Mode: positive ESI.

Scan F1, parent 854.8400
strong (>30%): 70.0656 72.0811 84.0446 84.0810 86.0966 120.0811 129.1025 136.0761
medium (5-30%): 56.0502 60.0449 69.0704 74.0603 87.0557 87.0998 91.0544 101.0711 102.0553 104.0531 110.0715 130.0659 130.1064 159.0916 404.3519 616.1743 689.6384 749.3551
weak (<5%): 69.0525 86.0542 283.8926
By mass alone: 159.0916 C10H11N2+, 136.0761 C8H10NO+, 129.1025 C6H13N2O+, 120.0811 C8H10N+, 110.0715 C5H8N3+, 102.0553 C4H8NO2+, 101.0711 C4H9N2O+, 91.0544 C7H7+, 87.0557 C3H7N2O+, 86.0966 C5H12N+, 84.0810 C5H10N+, 84.0446 C4H6NO+, 74.0603 C3H8NO+, 72.0811 C4H10N+, 70.0656 C4H8N+, 69.0704 C5H9+, 60.0449 C2H6NO+. Commonly read as 159.0916 (tryptophan immonium), 136.0761 (tyrosine immonium), 120.0811 (phenylalanine immonium), though other structures fit. RT = 4.0 min

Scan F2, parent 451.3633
strong (>30%): 57.0704 [C4H9+] 71.0859 [C5H11+] 89.0598 133.0861
medium (5-30%): 85.1015 [C6H13+] 116.0883 290.3433
Tentatively Hexaethylene glycol monododecyl ether, CCCCCCCCCCCCOCCOCCOCCOCCOCCOCCO or a related isomer (C24H50O7, [M+H]+). Likely class: Organooxygen compounds. RT = 7.0 min.
Candidates for C24H50O7 [M+H]+, with the chance of each: Hexaethylene glycol monododecyl ether, CCCCCCCCCCCCOCCOCCOCCOCCOCCOCCO, p=55% | none of these, p=45%

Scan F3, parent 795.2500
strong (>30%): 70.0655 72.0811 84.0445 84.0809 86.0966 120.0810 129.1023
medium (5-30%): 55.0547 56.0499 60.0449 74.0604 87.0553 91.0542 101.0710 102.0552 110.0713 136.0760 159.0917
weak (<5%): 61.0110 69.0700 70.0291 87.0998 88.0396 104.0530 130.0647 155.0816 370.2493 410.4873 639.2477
By mass alone: 159.0917 C10H11N2+, 136.0760 C8H10NO+, 129.1023 C6H13N2O+, 120.0810 C8H10N+, 110.0713 C5H8N3+, 102.0552 C4H8NO2+, 101.0710 C4H9N2O+, 91.0542 C7H7+, 87.0553 C3H7N2O+, 86.0966 C5H12N+, 84.0809 C5H10N+, 84.0445 C4H6NO+, 74.0604 C3H8NO+, 72.0811 C4H10N+, 70.0655 C4H8N+, 60.0449 C2H6NO+, 56.0499 C3H6N+, 55.0547 C4H7+. Commonly read as 136.0760 (tyrosine immonium), 120.0810 (phenylalanine immonium), 110.0713 (histidine immonium), though other structures fit. RT = 5.4 min

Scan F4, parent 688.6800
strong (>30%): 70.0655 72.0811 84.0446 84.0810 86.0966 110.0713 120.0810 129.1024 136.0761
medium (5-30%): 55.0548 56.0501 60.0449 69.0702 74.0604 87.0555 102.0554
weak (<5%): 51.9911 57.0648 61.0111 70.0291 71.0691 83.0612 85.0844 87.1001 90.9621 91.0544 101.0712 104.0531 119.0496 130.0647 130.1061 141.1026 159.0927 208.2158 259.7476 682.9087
By mass alone: 136.0761 C8H10NO+, 129.1024 C6H13N2O+, 120.0810 C8H10N+, 110.0713 C5H8N3+, 102.0554 C4H8NO2+, 87.0555 C3H7N2O+, 86.0966 C5H12N+, 84.0810 C5H10N+, 84.0446 C4H6NO+, 74.0604 C3H8NO+, 72.0811 C4H10N+, 70.0655 C4H8N+, 69.0702 C5H9+, 60.0449 C2H6NO+, 55.0548 C4H7+. Commonly read as 136.0761 (tyrosine immonium), 120.0810 (phenylalanine immonium), 110.0713 (histidine immonium), though other structures fit. RT = 4.5 min

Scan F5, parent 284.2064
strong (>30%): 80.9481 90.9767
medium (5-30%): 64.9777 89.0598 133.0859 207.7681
No confident match or formula. RT = 11.8 min

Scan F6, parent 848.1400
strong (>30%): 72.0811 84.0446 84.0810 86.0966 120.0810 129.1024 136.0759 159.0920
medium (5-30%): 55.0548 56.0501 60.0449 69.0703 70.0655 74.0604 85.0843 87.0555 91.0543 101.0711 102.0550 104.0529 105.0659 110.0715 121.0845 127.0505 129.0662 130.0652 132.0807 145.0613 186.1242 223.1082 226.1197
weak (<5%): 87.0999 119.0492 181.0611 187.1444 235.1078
By mass alone: 159.0920 C10H11N2+, 145.0613 C5H9N2O3+, 136.0759 C8H10NO+, 132.0807 C9H10N+, 130.0652 C9H8N+, 129.1024 C6H13N2O+, 129.0662 C5H9N2O2+, 127.0505 C5H7N2O2+, 120.0810 C8H10N+, 110.0715 C5H8N3+, 105.0659 C3H9N2O2+, 102.0550 C4H8NO2+, 101.0711 C4H9N2O+, 91.0543 C7H7+, 87.0555 C3H7N2O+, 86.0966 C5H12N+, 84.0810 C5H10N+, 84.0446 C4H6NO+, 74.0604 C3H8NO+, 72.0811 C4H10N+, 70.0655 C4H8N+, 69.0703 C5H9+, 60.0449 C2H6NO+, 56.0501 C3H6N+, 55.0548 C4H7+. Commonly read as 159.0920 (tryptophan immonium), 136.0759 (tyrosine immonium), 130.0652 (indole methylene), though other structures fit. RT = 4.0 min

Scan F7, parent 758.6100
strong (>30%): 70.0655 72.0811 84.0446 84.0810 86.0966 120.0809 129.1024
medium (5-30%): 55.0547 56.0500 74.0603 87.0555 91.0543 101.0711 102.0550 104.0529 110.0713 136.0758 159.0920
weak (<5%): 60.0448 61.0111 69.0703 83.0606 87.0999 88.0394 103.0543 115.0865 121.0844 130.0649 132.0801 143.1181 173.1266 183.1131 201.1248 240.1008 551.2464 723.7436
By mass alone: 159.0920 C10H11N2+, 136.0758 C8H10NO+, 129.1024 C6H13N2O+, 120.0809 C8H10N+, 110.0713 C5H8N3+, 102.0550 C4H8NO2+, 101.0711 C4H9N2O+, 91.0543 C7H7+, 87.0555 C3H7N2O+, 86.0966 C5H12N+, 84.0810 C5H10N+, 84.0446 C4H6NO+, 74.0603 C3H8NO+, 72.0811 C4H10N+, 70.0655 C4H8N+, 56.0500 C3H6N+, 55.0547 C4H7+. Commonly read as 136.0758 (tyrosine immonium), 120.0809 (phenylalanine immonium), 110.0713 (histidine immonium), though other structures fit. RT = 5.1 min

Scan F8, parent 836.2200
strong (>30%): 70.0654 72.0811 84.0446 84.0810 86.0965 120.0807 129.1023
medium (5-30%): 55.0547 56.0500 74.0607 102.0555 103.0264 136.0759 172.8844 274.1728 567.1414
By mass alone: 136.0759 C8H10NO+, 129.1023 C6H13N2O+, 120.0807 C8H10N+, 102.0555 C4H8NO2+, 86.0965 C5H12N+, 84.0810 C5H10N+, 84.0446 C4H6NO+, 74.0607 C3H8NO+, 72.0811 C4H10N+, 70.0654 C4H8N+, 56.0500 C3H6N+, 55.0547 C4H7+. Commonly read as 120.0807 (phenylalanine immonium), 86.0965 (leucine or isoleucine immonium), 84.0810 (lysine or pipecolate immonium), though other structures fit. RT = 6.4 min

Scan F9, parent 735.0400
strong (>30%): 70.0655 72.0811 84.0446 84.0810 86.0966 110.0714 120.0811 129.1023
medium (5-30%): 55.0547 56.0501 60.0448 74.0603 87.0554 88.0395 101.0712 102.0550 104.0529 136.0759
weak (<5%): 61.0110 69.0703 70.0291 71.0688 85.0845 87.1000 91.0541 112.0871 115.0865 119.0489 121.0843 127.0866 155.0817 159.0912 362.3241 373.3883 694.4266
By mass alone: 136.0759 C8H10NO+, 129.1023 C6H13N2O+, 120.0811 C8H10N+, 110.0714 C5H8N3+, 102.0550 C4H8NO2+, 101.0712 C4H9N2O+, 88.0395 C3H6NO2+, 87.0554 C3H7N2O+, 86.0966 C5H12N+, 84.0810 C5H10N+, 84.0446 C4H6NO+, 74.0603 C3H8NO+, 72.0811 C4H10N+, 70.0655 C4H8N+, 60.0448 C2H6NO+, 56.0501 C3H6N+, 55.0547 C4H7+. Commonly read as 136.0759 (tyrosine immonium), 120.0811 (phenylalanine immonium), 110.0714 (histidine immonium), though other structures fit. RT = 4.2 min

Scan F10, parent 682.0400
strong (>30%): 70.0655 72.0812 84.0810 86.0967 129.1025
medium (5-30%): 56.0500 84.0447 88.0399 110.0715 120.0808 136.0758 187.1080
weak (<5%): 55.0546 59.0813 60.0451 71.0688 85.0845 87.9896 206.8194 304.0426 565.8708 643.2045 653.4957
By mass alone: 136.0758 C8H10NO+, 129.1025 C6H13N2O+, 120.0808 C8H10N+, 110.0715 C5H8N3+, 88.0399 C3H6NO2+, 86.0967 C5H12N+, 84.0810 C5H10N+, 84.0447 C4H6NO+, 72.0812 C4H10N+, 70.0655 C4H8N+, 56.0500 C3H6N+. Commonly read as 110.0715 (histidine immonium), 86.0967 (leucine or isoleucine immonium), 84.0810 (lysine or pipecolate immonium), though other structures fit. RT = 3.5 min

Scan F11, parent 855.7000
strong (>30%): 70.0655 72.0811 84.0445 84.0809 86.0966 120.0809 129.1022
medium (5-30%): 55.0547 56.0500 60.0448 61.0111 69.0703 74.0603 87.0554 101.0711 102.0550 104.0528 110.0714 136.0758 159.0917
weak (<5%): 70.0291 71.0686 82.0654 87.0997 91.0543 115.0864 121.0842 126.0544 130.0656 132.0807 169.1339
By mass alone: 159.0917 C10H11N2+, 136.0758 C8H10NO+, 129.1022 C6H13N2O+, 120.0809 C8H10N+, 110.0714 C5H8N3+, 102.0550 C4H8NO2+, 101.0711 C4H9N2O+, 87.0554 C3H7N2O+, 86.0966 C5H12N+, 84.0809 C5H10N+, 84.0445 C4H6NO+, 74.0603 C3H8NO+, 72.0811 C4H10N+, 70.0655 C4H8N+, 69.0703 C5H9+, 60.0448 C2H6NO+, 56.0500 C3H6N+, 55.0547 C4H7+. Commonly read as 136.0758 (tyrosine immonium), 120.0809 (phenylalanine immonium), 110.0714 (histidine immonium), though other structures fit. RT = 5.2 min

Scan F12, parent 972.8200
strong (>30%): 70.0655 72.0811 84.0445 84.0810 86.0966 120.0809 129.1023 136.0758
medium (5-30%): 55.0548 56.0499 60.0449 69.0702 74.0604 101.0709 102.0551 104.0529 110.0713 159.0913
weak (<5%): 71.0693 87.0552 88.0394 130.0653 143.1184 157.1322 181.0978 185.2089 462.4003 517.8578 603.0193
By mass alone: 159.0913 C10H11N2+, 136.0758 C8H10NO+, 129.1023 C6H13N2O+, 120.0809 C8H10N+, 110.0713 C5H8N3+, 102.0551 C4H8NO2+, 101.0709 C4H9N2O+, 86.0966 C5H12N+, 84.0810 C5H10N+, 84.0445 C4H6NO+, 74.0604 C3H8NO+, 72.0811 C4H10N+, 70.0655 C4H8N+, 69.0702 C5H9+, 60.0449 C2H6NO+, 56.0499 C3H6N+, 55.0548 C4H7+. Commonly read as 136.0758 (tyrosine immonium), 120.0809 (phenylalanine immonium), 110.0713 (histidine immonium), though other structures fit. RT = 5.4 min

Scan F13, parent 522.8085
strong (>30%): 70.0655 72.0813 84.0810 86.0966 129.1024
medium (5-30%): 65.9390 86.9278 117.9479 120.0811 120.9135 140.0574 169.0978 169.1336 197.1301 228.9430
By mass alone: 169.1336 C9H17N2O+, 169.0978 C8H13N2O2+, 129.1024 C6H13N2O+, 120.0811 C8H10N+, 86.0966 C5H12N+, 84.0810 C5H10N+, 72.0813 C4H10N+, 70.0655 C4H8N+. Commonly read as 86.0966 (leucine or isoleucine immonium), 84.0810 (lysine or pipecolate immonium), 70.0655 (proline immonium), though other structures fit. RT = 3.5 min

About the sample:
Species: Mus musculus
Mass spectrometer: Q Exactive
Preparation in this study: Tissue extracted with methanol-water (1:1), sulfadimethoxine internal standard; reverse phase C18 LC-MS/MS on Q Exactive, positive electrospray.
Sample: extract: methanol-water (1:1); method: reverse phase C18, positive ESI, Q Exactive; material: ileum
Study: ABX 3D Mouse Plates 1-16
Keywords: 3DMouse
Accession: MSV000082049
